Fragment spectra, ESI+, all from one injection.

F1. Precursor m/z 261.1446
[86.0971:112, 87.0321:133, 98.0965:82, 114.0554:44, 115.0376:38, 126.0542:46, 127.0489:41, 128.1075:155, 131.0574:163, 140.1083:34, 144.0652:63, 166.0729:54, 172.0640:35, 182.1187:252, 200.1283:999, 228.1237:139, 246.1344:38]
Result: Best ion formula, uncertain: C11H21N2O5+. (p = 0.86). Retention 0.4 min.
Peak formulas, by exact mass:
m/z 200.1283 C10H18NO3+
m/z 182.1187 C10H16NO2+
m/z 144.0652 C6H10NO3+
m/z 128.1075 C7H14NO+
m/z 114.0554 C5H8NO2+
m/z 98.0965 C6H12N+
m/z 86.0971 C5H12N+

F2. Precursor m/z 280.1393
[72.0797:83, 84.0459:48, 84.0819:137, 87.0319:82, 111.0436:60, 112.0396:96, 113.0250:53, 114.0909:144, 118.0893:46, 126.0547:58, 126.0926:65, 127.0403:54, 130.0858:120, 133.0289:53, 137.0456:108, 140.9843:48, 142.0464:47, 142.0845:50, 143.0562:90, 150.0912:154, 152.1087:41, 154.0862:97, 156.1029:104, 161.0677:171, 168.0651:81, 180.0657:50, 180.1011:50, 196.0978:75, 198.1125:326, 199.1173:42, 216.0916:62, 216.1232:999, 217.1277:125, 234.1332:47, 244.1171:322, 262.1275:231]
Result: Composition C11H22NO7+; not identified further. A better scan would help confirm this. (p = 0.95). Retention 0.3 min.
Chance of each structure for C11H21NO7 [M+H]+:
CC(C)C(NCC(=O)C(O)C(O)C(O)CO)C(=O)O 19%
N-(1-deoxy-fructopyranos-1-yl)-valine betaine, CC(C)C(NCC1(O)OCC(O)C(O)C1O)C(=O)O 8%
N-(1-Deoxy-1-fructosyl)valine, CC(C)C(NCC1(O)OC(CO)C(O)C1O)C(=O)O 5%
other 68%
Peak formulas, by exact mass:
m/z 234.1332 C10H20NO5+
m/z 216.1232 C10H18NO4+
m/z 198.1125 C10H16NO3+
m/z 196.0978 C10H14NO3+
m/z 180.0657 C9H10NO3+
m/z 168.0651 C8H10NO3+
m/z 156.1029 C8H14NO2+
m/z 154.0862 C8H12NO2+
m/z 150.0912 C9H12NO+
m/z 137.0456 C4H9O5+
m/z 133.0289 C8H5O2+
m/z 130.0858 C6H12NO2+
m/z 127.0403 C6H7O3+
m/z 126.0926 C7H12NO+
m/z 126.0547 C6H8NO2+
m/z 114.0909 C6H12NO+
m/z 112.0396 C5H6NO2+
m/z 111.0436 C6H7O2+
m/z 84.0819 C5H10N+

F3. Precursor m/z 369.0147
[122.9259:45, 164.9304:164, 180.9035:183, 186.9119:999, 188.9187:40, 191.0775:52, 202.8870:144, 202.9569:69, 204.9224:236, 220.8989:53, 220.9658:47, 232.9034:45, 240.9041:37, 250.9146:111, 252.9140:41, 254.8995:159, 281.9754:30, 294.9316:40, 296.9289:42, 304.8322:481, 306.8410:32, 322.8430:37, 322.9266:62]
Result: Likely inorganic or metal-containing ion. (p = 0.80). Retention 0.2 min.

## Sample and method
Source: Rhinoceros unicornis
Instrument: maXis
Study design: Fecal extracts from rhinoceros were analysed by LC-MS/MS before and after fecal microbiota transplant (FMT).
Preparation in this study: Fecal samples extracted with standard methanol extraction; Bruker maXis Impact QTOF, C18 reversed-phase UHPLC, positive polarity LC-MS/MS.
Method: maXis C18 UHPLC positive
Material: feces
Extract: methanol
Data set: SD Zoo - Rhino FMT - Maxis
Repository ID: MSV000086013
